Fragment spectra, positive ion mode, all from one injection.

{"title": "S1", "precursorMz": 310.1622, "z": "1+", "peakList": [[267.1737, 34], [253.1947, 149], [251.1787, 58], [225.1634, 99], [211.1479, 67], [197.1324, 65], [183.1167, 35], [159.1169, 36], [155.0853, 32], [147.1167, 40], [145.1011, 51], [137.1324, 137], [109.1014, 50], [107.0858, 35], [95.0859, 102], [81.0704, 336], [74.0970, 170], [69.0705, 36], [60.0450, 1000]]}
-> By mass alone: 137.1324 C10H17+, 95.0859 C7H11+, 81.0704 C6H9+. tR 7.6 min.

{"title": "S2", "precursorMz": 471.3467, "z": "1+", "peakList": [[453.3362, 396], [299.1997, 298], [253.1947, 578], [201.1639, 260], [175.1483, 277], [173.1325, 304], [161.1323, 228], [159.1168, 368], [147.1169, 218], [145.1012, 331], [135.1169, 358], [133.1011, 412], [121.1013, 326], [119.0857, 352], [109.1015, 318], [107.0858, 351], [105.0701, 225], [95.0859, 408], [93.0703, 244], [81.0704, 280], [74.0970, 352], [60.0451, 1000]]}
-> C30H47O4+; most likely C30H46O4 as [M+H]+. No structure assigned. Class: Prenol lipids. tR 7.7 min.
Peak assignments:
m/z 453.3362 C30H45O3+ (H2O lost)
m/z 253.1947 C19H25+
m/z 201.1639 C15H21+
m/z 175.1483 C13H19+
m/z 119.0857 C9H11+
m/z 109.1015 C8H13+
m/z 107.0858 C8H11+
m/z 105.0701 C8H9+
m/z 95.0859 C7H11+
m/z 93.0703 C7H9+
m/z 81.0704 C6H9+

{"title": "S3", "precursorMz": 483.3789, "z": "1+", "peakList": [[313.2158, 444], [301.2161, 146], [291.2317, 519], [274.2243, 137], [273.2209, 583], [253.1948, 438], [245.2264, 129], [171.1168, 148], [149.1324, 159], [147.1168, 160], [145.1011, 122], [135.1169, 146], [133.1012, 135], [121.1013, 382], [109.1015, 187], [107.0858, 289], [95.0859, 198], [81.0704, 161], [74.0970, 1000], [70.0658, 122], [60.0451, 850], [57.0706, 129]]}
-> By mass alone: 109.1015 C8H13+, 107.0858 C8H11+, 95.0859 C7H11+, 81.0704 C6H9+. tR 7.7 min.

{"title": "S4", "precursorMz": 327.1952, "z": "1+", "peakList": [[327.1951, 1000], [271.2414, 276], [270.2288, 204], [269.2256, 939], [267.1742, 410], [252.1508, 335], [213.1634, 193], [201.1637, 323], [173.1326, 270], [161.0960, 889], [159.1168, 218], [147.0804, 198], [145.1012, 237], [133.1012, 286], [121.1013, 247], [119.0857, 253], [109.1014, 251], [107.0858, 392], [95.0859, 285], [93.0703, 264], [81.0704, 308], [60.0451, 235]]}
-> Precursor loses C2H4O2 to 267.1742. By mass alone: 161.0960 C11H13O+, 119.0857 C9H11+, 109.1014 C8H13+, 107.0858 C8H11+, 95.0859 C7H11+, 93.0703 C7H9+, 81.0704 C6H9+. tR 7.7 min.

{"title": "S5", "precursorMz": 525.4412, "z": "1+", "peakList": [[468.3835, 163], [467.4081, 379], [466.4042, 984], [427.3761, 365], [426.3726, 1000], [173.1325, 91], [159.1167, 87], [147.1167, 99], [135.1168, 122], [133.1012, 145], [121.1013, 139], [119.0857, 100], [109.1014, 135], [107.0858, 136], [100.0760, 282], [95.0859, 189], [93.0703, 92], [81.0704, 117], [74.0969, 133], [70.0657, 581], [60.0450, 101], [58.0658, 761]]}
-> By mass alone: 119.0857 C9H11+, 109.1014 C8H13+, 107.0858 C8H11+, 100.0760 C5H10NO+, 95.0859 C7H11+, 93.0703 C7H9+, 81.0704 C6H9+, 74.0969 C4H12N+. tR 7.5 min.

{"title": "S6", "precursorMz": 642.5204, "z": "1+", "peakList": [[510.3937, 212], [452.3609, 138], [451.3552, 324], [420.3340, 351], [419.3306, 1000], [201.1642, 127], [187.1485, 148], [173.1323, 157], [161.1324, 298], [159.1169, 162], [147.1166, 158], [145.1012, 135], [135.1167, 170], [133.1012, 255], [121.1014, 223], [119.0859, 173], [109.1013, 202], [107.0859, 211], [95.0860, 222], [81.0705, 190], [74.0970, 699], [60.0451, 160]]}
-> By mass alone: 119.0859 C9H11+, 109.1013 C8H13+, 107.0859 C8H11+, 95.0860 C7H11+. tR 7.6 min.

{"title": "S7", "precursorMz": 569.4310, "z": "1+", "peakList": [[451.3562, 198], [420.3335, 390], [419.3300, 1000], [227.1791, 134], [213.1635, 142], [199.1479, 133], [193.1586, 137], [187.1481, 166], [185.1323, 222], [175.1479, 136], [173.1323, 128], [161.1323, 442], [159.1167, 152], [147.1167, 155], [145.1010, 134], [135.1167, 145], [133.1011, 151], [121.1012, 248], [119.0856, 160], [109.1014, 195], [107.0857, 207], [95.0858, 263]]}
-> Ion formula C35H57N2O4+; adduct and structure open. Another ion of the same compound would help confirm this. tR 7.6 min.
Peak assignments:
m/z 451.3562 C31H47O2+ (C4H10N2O2 lost)
m/z 227.1791 C17H23+
m/z 213.1635 C16H21+
m/z 199.1479 C15H19+
m/z 193.1586 C13H21O+
m/z 187.1481 C14H19+
m/z 175.1479 C13H19+
m/z 119.0856 C9H11+
m/z 109.1014 C8H13+
m/z 107.0857 C8H11+
m/z 95.0858 C7H11+

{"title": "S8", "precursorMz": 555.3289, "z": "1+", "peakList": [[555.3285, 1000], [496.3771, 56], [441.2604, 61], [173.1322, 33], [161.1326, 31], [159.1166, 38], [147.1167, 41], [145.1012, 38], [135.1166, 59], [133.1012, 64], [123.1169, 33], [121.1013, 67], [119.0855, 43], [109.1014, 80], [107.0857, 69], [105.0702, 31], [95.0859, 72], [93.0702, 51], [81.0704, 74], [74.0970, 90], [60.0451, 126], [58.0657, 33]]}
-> By mass alone: 119.0855 C9H11+, 109.1014 C8H13+, 107.0857 C8H11+, 105.0702 C8H9+, 95.0859 C7H11+, 93.0702 C7H9+, 81.0704 C6H9+. tR 7.5 min.

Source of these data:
Source given for the study: environmental samples
MS platform: Q Exactive HF
Preparation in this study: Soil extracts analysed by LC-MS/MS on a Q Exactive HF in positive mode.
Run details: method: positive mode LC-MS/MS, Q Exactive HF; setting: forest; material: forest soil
Data set: Tuebingen Forest Soil Meta-Metabolome
Keywords: Soil, Meta-Metabolome
Repository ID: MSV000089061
